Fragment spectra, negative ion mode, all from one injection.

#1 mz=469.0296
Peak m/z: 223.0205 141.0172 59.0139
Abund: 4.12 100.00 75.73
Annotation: Reads as salt cluster ion (C12H18O12Na5-). (p = 0.92). Elutes at 554 s. Energy setting: 77.

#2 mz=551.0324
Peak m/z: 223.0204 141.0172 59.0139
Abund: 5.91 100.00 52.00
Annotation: Reads as salt cluster ion (C14H21O14Na6-). (p = 0.94). Elutes at 554 s. Energy setting: 77.

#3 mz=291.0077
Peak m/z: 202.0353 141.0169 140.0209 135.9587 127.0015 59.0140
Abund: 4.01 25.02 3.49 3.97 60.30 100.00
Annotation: Ion formula C7H14Cl2N2O4P-; adduct and structure open. This scan alone may not settle the call. Elutes at 554 s. Energy setting: 77.

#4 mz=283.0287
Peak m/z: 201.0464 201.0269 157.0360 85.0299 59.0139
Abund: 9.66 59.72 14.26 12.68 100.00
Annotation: Unassigned. Elutes at 555 s. Energy setting: 77.

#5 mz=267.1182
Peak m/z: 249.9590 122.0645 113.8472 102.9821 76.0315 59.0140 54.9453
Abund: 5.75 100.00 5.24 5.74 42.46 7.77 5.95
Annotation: Tentative formulas, best first: C13H19N2O2S-, score 0.21. Elutes at 555 s. Energy setting: 77.

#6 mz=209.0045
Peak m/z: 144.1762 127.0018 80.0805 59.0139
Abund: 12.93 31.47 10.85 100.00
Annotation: Reads as salt cluster ion (C5H7O6Na2-). This scan alone may not settle the call. (p = 0.94). Elutes at 555 s. Energy setting: 77.

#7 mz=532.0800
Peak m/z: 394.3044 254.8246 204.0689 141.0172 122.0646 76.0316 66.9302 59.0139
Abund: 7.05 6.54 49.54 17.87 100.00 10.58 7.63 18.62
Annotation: No annotation. Elutes at 555 s. Energy setting: 77.

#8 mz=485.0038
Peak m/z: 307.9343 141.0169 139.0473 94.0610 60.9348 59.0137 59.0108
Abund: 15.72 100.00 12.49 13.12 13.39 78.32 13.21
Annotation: Reads as salt cluster ion (C12H18O12Na4K-). This scan alone may not settle the call. (p = 0.80). Elutes at 555 s. Energy setting: 77.

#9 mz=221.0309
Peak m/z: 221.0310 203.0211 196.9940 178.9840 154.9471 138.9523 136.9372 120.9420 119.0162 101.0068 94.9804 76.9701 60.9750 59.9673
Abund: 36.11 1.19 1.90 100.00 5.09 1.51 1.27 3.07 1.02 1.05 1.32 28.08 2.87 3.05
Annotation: Likely inorganic or metal-containing ion. (p = 0.80). Elutes at 556 s. Energy setting: 77.

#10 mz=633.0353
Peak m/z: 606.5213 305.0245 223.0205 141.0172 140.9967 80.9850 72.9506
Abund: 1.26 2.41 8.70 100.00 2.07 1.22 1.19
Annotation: Reads as salt cluster ion (C16H24O16Na7-). (p = 0.52). Elutes at 556 s. Energy setting: 77.

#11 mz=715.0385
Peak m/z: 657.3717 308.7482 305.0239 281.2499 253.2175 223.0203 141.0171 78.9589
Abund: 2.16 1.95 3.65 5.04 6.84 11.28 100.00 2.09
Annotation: Reads as salt cluster ion (C18H27O18Na8-). (p = 0.65). Elutes at 556 s. Energy setting: 77.

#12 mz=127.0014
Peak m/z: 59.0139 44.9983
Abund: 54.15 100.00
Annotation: Reads as salt cluster ion (C3H4O4Na-). (p = 0.97). Elutes at 556 s. Energy setting: 77.

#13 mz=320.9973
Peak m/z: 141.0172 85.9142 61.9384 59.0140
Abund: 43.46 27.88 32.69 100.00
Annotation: Reads as salt cluster ion (C8H12O8Na2K-). This scan alone may not settle the call. (p = 0.95). Elutes at 556 s. Energy setting: 77.

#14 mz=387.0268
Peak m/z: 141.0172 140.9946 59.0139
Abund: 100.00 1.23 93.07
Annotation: Reads as salt cluster ion (C10H15O10Na4-). (p = 0.86). Elutes at 557 s. Energy setting: 77.

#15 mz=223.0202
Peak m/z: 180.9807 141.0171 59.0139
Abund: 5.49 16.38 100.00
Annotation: Reads as salt cluster ion (C6H9O6Na2-). (p = 0.97). Elutes at 557 s. Energy setting: 77.

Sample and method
MS platform: Thermo Orbitrap Exploris 240
Run type: pooled QC
This injection: material: Bacterial cells
Data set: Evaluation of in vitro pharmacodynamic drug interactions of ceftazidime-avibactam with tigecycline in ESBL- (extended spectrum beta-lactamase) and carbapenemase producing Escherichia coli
